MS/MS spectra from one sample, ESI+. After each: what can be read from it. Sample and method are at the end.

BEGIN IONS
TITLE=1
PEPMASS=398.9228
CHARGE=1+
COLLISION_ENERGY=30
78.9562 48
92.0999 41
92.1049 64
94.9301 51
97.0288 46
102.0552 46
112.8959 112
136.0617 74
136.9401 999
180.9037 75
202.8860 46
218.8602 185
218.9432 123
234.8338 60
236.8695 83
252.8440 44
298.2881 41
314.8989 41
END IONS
Likely inorganic or metal-containing ion. Confidence 0.65. Elutes at 21 s.

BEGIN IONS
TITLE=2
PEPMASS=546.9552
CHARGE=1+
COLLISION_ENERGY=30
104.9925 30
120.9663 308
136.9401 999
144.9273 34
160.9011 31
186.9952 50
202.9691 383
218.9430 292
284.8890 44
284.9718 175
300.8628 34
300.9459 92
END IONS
Likely inorganic or metal-containing ion. Confidence 0.80. Elutes at 18 s.

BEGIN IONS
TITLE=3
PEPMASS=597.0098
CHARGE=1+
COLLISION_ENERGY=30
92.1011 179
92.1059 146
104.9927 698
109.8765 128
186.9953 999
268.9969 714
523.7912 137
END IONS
Probably not a sample metabolite as such: salt cluster ion, C14H21O14Na8+. Confidence 0.92. Elutes at 26 s.

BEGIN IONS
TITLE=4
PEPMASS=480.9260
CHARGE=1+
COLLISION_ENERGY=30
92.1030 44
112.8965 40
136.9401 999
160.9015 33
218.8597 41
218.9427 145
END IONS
Likely inorganic or metal-containing ion. Confidence 0.80. Elutes at 21 s.

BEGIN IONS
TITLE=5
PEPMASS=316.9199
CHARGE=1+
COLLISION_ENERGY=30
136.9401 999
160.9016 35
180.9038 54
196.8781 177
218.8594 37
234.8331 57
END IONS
Likely inorganic or metal-containing ion. Confidence 0.80. Elutes at 20 s.

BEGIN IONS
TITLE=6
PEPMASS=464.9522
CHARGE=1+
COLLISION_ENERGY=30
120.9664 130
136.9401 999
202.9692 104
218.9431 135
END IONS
Likely inorganic or metal-containing ion. Confidence 0.80. Elutes at 18 s.

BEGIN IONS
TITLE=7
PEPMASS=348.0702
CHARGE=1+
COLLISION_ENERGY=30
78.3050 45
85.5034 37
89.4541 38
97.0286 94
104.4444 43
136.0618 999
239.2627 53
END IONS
Tentatively adenosine 5'-monophosphate, Nc1ncnc2c1ncn2C1OC(COP(=O)(O)O)C(O)C1O or a related isomer (C10H14N5O7P, [M+H]+). Confidence 0.52. Elutes at 28 s.
Annotated peaks: 97.0286 C5H5O2+
Structure candidates for C10H14N5O7P [M+H]+, most likely first: adenosine 5'-monophosphate, Nc1ncnc2c1ncn2C1OC(COP(=O)(O)O)C(O)C1O, p=0.48; 2'-Adenylic acid, Nc1ncnc2c1ncn2C1OC(CO)C(O)C1OP(=O)(O)O, p=0.11; 7-(5-O-phosphono-ribofuranosyl)-7H-purin-2-amine, N=c1nc2ncn(C3OC(COP(=O)(O)O)C(O)C3O)c2c[nH]1, p=0.04; 3'-AMP, Nc1ncnc2c1ncn2C1OC(CO)C(OP(=O)(O)O)C1O, p=0.04; N=c1ncn(C2OC(COP(=O)(O)O)C(O)C2O)c2nc[nH]c12, p=0.03; not listed, p=0.30

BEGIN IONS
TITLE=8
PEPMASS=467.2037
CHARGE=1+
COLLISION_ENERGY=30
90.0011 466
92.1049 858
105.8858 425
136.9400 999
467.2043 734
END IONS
Ion formula probably C22H36KO8+. This ion alone may not settle the call. Some main peaks are unassigned, so the spectrum may be mixed. Elutes at 27 s.

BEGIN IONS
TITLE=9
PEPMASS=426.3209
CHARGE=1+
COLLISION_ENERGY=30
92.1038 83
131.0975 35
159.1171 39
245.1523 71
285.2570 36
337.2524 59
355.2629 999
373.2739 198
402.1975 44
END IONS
[M+NH4]+ of C24H40O5; best candidate, uncertain: cholic acid, CC(CCC(=O)O)C1CCC2C3C(O)CC4CC(O)CCC4(C)C3CC(O)C12C. Confidence 0.63. Elutes at 27 s.
Annotated peaks: 373.2739 C24H37O3+; 355.2629 C24H35O2+; 337.2524 C24H33O+
Structure candidates for C24H40O5 [M+NH4]+, most likely first: cholic acid, CC(CCC(=O)O)C1CCC2C3C(O)CC4CC(O)CCC4(C)C3CC(O)C12C, p=0.63; avicholic acid, CC(CCC(=O)O)C1C(O)CC2C3C(O)CC4CC(O)CCC4(C)C3CCC21C, p=0.04; not listed, p=0.33

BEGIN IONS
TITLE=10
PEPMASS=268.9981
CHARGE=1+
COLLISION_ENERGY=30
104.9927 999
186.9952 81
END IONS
Probably not a sample metabolite as such: salt cluster ion, C6H9O6Na4+. Confidence 0.97. Elutes at 24 s.

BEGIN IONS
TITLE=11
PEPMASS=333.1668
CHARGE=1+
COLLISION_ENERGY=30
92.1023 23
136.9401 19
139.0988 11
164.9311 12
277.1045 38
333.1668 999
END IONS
Ion formula probably C17H26NaO5+. This ion alone may not settle the call. Elutes at 22 s.

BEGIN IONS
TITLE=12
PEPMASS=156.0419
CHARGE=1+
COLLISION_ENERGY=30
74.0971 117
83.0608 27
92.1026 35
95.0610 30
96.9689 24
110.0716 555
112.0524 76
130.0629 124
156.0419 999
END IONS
Ion formula probably C3H11NO4P+. The call may need more than this one scan. Elutes at 25 s.

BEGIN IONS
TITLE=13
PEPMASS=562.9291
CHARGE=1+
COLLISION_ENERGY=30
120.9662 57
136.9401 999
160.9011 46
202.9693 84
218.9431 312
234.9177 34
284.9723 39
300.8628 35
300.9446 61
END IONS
Likely inorganic or metal-containing ion. Confidence 0.80. Elutes at 18 s.

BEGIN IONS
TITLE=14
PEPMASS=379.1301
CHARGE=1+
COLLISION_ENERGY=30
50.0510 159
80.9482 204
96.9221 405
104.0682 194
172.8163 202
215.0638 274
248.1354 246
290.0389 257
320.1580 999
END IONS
Ion formula probably C21H24KO4+. This ion alone may not settle the call. Some main peaks are unassigned, so the spectrum may be mixed. The spectrum may be mixed. Elutes at 22 s.

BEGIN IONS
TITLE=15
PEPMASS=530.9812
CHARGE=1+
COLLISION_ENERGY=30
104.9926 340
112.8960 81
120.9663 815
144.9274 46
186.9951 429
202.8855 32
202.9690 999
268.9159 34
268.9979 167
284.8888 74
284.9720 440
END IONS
Likely inorganic or metal-containing ion. Confidence 0.80. Elutes at 18 s.

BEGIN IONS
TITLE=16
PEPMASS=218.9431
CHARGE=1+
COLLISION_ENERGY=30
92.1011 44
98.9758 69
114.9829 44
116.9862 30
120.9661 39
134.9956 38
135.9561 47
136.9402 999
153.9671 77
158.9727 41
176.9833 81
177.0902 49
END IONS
Likely inorganic or metal-containing ion. Confidence 0.80. Elutes at 24 s.

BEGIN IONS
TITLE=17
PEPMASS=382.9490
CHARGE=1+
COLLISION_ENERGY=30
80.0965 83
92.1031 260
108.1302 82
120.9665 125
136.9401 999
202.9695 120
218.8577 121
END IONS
Likely inorganic or metal-containing ion. Confidence 0.80. Elutes at 27 s.

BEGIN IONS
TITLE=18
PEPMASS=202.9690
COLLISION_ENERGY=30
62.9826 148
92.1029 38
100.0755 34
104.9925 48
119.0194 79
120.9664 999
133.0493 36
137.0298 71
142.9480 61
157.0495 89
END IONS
Probably not a sample metabolite as such: salt cluster ion, C2H6O6PNa2+. Confidence 0.97. Elutes at 21 s.

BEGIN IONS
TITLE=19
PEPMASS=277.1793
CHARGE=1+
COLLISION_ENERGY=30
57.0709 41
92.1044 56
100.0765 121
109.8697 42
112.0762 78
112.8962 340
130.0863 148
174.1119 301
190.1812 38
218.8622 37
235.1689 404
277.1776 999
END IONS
Mass differences fit C2H2O to 235.1689. The spectrum may be mixed. Elutes at 27 s.

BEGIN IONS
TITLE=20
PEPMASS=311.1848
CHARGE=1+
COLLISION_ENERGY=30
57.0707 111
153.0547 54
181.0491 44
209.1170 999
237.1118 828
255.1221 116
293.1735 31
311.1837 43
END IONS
C17H27O5+; most likely C17H26O5 as [M+H]+. No structure assigned. Confidence 0.83. Elutes at 22 s.
Annotated peaks: 311.1837 C17H27O5+ (precursor); 209.1170 C12H17O3+; 181.0491 C9H9O4+; 153.0547 C8H9O3+; 57.0707 C4H9+

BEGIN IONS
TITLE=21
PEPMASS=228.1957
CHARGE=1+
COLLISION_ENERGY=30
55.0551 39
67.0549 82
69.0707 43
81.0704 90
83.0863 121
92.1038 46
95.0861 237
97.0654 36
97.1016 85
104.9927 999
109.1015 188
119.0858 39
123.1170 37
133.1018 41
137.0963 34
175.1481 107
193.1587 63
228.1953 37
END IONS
The ion is C13H26NO2+. Some main peaks are unassigned, so the spectrum may be mixed. Elutes at 25 s.

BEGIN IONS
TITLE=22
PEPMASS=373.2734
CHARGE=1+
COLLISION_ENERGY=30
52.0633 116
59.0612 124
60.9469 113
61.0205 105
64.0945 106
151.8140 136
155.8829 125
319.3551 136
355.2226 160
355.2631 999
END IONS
Ion formula probably C24H37O3+. Some main peaks are unassigned, so the spectrum may be mixed. Elutes at 27 s.

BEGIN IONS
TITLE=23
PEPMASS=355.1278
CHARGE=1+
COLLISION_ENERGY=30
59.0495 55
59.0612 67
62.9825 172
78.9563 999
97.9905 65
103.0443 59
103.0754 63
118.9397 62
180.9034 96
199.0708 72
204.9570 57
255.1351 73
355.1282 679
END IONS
Ion formula probably C17H25KNaO4+. This ion alone may not settle the call. Some main peaks are unassigned, so the spectrum may be mixed. Elutes at 25 s.

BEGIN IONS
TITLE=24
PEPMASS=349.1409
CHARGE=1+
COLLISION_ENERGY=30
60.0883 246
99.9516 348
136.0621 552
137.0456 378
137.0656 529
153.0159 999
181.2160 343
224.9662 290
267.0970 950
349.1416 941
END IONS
Ion formula probably C17H26KO5+. This ion alone may not settle the call. Elutes at 23 s.

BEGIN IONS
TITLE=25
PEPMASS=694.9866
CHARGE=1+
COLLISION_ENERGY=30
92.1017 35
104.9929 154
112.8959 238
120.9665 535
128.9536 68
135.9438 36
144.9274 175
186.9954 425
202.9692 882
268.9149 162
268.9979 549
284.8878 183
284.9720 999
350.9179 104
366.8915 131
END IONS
Likely inorganic or metal-containing ion. Confidence 0.80. Elutes at 19 s.

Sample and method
Source: Homo sapiens
Acquired on: Thermo Q Exactive Orbitrap
Run details: method: lipidomics, positive mode; extract: MeOH:MeCN:H2O (5:3:2); material: cultured CD34+-derived reticulocytes
Study: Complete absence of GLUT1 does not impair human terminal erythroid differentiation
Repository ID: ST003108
